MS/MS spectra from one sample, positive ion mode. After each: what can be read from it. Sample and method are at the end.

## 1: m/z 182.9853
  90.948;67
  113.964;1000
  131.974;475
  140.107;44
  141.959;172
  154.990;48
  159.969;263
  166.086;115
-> Reads as inorganic or metal-containing ion. It comes off at 2.5 min.

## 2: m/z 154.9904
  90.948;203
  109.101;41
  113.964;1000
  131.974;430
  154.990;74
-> Likely iron adduct ion: FeC4H7N2O+. It comes off at 2.5 min.

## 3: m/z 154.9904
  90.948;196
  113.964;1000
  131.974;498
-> Likely iron adduct ion: FeC4H7N2O+. It comes off at 2.6 min.

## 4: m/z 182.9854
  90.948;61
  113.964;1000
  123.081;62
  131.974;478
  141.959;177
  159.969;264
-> Reads as inorganic or metal-containing ion. It comes off at 2.6 min.

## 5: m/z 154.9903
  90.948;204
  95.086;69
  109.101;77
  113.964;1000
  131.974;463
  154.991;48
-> Likely iron adduct ion: FeC4H7N2O+. It comes off at 2.7 min.

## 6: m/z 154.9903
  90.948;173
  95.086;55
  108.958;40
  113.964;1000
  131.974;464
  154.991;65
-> Likely iron adduct ion: FeC4H7N2O+. It comes off at 2.8 min.

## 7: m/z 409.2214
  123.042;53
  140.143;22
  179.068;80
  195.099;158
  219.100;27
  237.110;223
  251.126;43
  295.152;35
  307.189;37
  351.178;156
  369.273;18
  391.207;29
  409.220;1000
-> Low-mass fragments fit 140.143 C9H18N+. Ranked ion formulas (unconfirmed): C20H34NaO7+ 0.10. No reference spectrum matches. It comes off at 2.9 min.

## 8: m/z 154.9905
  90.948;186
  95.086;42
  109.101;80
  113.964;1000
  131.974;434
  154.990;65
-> Likely iron adduct ion: FeC4H7N2O+. It comes off at 3.0 min.

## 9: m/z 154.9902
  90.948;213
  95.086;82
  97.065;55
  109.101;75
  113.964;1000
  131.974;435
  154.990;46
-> Likely iron adduct ion: FeC4H7N2O+. It comes off at 3.5 min.

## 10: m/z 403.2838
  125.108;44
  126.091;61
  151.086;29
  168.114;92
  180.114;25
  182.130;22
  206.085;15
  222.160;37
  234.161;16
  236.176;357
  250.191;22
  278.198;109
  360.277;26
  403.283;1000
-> Low-mass fragments fit 126.091 C7H12NO+, 125.108 C7H13N2+. No formula scored well. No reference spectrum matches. It comes off at 3.6 min.

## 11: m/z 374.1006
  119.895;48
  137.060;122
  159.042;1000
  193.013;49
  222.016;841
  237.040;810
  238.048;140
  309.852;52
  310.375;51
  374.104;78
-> Ion formula probably C20H17NNaO5+. It comes off at 3.6 min.
Peak assignments: 374.104 = C20H17NNaO5+ (precursor); 238.048 = C12H9NNaO3+; 237.040 = C12H8NNaO3+•; 193.013 = C9H5O5+; 159.042 = C8H8NaO2+; 137.060 = C8H9O2+

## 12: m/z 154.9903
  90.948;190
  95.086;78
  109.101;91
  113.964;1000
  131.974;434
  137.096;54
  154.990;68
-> Likely iron adduct ion: FeC4H7N2O+. It comes off at 3.7 min.

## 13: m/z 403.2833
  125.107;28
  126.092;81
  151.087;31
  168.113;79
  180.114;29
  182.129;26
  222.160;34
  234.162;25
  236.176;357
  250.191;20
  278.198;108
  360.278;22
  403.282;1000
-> Low-mass fragments fit 168.113 C8H14N3O+, 151.087 C8H11N2O+, 126.092 C7H12NO+, 125.107 C7H13N2+. No formula scored well. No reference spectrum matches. It comes off at 3.7 min.

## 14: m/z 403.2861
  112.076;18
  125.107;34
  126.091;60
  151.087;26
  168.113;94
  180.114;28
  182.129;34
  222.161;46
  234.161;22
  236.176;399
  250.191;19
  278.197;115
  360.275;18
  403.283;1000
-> Low-mass fragments fit 168.113 C8H14N3O+, 151.087 C8H11N2O+, 126.091 C7H12NO+, 125.107 C7H13N2+. No formula scored well. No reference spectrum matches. It comes off at 3.7 min.

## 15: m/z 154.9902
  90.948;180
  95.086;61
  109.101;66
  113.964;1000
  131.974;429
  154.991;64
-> Likely iron adduct ion: FeC4H7N2O+. It comes off at 3.9 min.

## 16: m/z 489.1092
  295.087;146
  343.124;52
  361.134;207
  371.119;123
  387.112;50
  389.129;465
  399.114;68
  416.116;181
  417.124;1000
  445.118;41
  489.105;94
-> Ranked ion formulas (unconfirmed): C29H17N2O6+ 0.21; C24H22N2NaO6S+ 0.10. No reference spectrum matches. It comes off at 4.1 min.

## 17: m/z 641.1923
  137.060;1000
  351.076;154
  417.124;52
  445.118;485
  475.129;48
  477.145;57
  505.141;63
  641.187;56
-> Ranked ion formulas (unconfirmed): C25H37O19+ 0.84; C38H29N2O8+ 0.11. If right, neutral C25H36O19, [M+H]+. If C25H37O19+: assigned ions: 505.141 C17H29O17+, 477.145 C16H29O16+, 475.129 C16H27O16+, 445.118 C15H25O15+, 417.124 C14H25O14+, 351.076 C9H19O14+, 137.060 C8H9O2+. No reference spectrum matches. It comes off at 4.2 min.

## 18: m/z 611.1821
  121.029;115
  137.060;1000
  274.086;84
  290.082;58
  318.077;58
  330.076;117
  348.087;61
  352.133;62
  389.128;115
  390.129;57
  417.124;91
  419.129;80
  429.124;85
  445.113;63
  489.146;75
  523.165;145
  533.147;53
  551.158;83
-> Ion formula probably C24H35O18+. It comes off at 4.2 min.
Peak assignments: 523.165 = C21H31O15+ loss of C3H4O3; 489.146 = C17H29O16+; 445.113 = C22H21O10+; 429.124 = C15H25O14+; 417.124 = C14H25O14+; 389.128 = C13H25O13+; 137.060 = C8H9O2+; 121.029 = C7H5O2+

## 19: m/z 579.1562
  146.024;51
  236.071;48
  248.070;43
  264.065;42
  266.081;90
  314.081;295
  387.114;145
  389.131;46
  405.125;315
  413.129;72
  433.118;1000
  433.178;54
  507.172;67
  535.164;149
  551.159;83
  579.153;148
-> Ion formula probably C36H23N2O6+. It comes off at 4.2 min.
Peak assignments: 579.153 = C36H23N2O6+ (precursor); 551.159 = C35H23N2O5+ loss of CO; 535.164 = C35H23N2O4+ loss of CO2; 507.172 = C34H23N2O3+ loss of C2O3; 433.118 = C27H17N2O4+; 413.129 = C28H17N2O2+; 405.125 = C26H17N2O3+; 387.114 = C26H15N2O2+; 314.081 = C20H12NO3+; 266.081 = C16H12NO3+; 264.065 = C16H10NO3+; 248.070 = C16H10NO2+; 236.071 = C15H10NO2+

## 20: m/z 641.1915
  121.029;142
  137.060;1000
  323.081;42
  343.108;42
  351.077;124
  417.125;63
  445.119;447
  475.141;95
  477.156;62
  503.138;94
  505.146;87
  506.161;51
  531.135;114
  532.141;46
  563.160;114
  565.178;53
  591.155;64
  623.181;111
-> Neutral losses: H2O to 623.181. Ranked ion formulas (unconfirmed): C38H29N2O8+ 0.21. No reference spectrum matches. It comes off at 4.2 min.

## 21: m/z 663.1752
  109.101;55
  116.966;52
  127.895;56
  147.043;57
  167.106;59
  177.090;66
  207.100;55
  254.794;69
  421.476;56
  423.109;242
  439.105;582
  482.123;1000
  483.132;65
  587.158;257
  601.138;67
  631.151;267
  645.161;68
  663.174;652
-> Ion formula probably C38H28N2NaO8+. This ion alone may not settle the call. It comes off at 4.2 min.
Peak assignments: 663.174 = C38H28N2NaO8+ (precursor); 587.158 = C36H24N2NaO5+ loss of C2H4O3; 483.132 = C29H20N2NaO4+; 439.105 = C27H16N2NaO3+; 167.106 = C10H15O2+; 109.101 = C8H13+

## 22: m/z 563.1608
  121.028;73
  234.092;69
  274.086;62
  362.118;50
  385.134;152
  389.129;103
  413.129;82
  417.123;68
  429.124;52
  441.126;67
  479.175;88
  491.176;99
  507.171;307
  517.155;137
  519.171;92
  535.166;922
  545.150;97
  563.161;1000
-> Ion formula probably C36H23N2O5+. It comes off at 4.3 min.
Peak assignments: 563.161 = C36H23N2O5+ (precursor); 545.150 = C36H21N2O4+ loss of H2O; 535.166 = C35H23N2O4+ loss of CO; 519.171 = C35H23N2O3+ loss of CO2; 517.155 = C35H21N2O3+ loss of CH2O2; 507.171 = C34H23N2O3+ loss of C2O2; 491.176 = C34H23N2O2+ loss of C2O3; 479.175 = C33H23N2O2+ loss of C3O3; 429.124 = C28H17N2O3+; 417.123 = C27H17N2O3+; 413.129 = C28H17N2O2+; 389.129 = C26H17N2O2+; 385.134 = C27H17N2O+; 362.118 = C25H16NO2+; 274.086 = C18H12NO2+; 234.092 = C16H12NO+; 121.028 = C7H5O2+

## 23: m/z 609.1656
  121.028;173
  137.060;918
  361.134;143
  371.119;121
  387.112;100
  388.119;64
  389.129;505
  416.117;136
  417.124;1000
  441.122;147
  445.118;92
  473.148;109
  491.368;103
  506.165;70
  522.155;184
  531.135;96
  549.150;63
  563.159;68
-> Ranked ion formulas (unconfirmed): C37H25N2O7+ 0.33. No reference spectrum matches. It comes off at 4.3 min.

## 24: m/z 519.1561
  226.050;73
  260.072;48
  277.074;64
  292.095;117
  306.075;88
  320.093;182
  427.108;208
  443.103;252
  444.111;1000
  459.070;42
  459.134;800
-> Ion formula probably C31H23N2O6+. It comes off at 4.3 min.
Candidates for C31H22N2O6 [M+H]+, with the chance of each: COC(=O)C(=Cc1ccc(O)cc1)c1[nH]c2ccccc2c1C1=C(C(=O)OC)c2c([nH]c3ccccc23)C1=O: 0.18; something else: 0.82
Peak assignments: 459.134 = C29H19N2O4+ loss of C2H4O2; 444.111 = C28H16N2O4+•; 443.103 = C28H15N2O4+ loss of C3H8O2; 427.108 = C28H15N2O3+ loss of C3H8O3; 320.093 = C19H14NO4+; 260.072 = C17H10NO2+; 226.050 = C13H8NO3+

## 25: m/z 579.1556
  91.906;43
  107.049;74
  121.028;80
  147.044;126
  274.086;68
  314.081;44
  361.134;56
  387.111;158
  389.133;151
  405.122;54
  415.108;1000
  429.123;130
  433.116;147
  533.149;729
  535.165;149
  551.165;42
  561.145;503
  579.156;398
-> Ion formula probably C36H23N2O6+. It comes off at 4.3 min.
Peak assignments: 579.156 = C36H23N2O6+ (precursor); 561.145 = C36H21N2O5+ loss of H2O; 535.165 = C35H23N2O4+ loss of CO2; 533.149 = C35H21N2O4+ loss of CH2O2; 429.123 = C28H17N2O3+; 415.108 = C27H15N2O3+; 389.133 = C31H17+; 361.134 = C25H17N2O+; 314.081 = C20H12NO3+; 274.086 = C18H12NO2+; 147.044 = C9H7O2+; 121.028 = C7H5O2+; 107.049 = C7H7O+

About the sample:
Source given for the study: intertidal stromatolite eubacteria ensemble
MS platform: Q Exactive
Preparation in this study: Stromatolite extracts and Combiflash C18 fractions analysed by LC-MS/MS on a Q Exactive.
Run details: setting: intertidal pool
Data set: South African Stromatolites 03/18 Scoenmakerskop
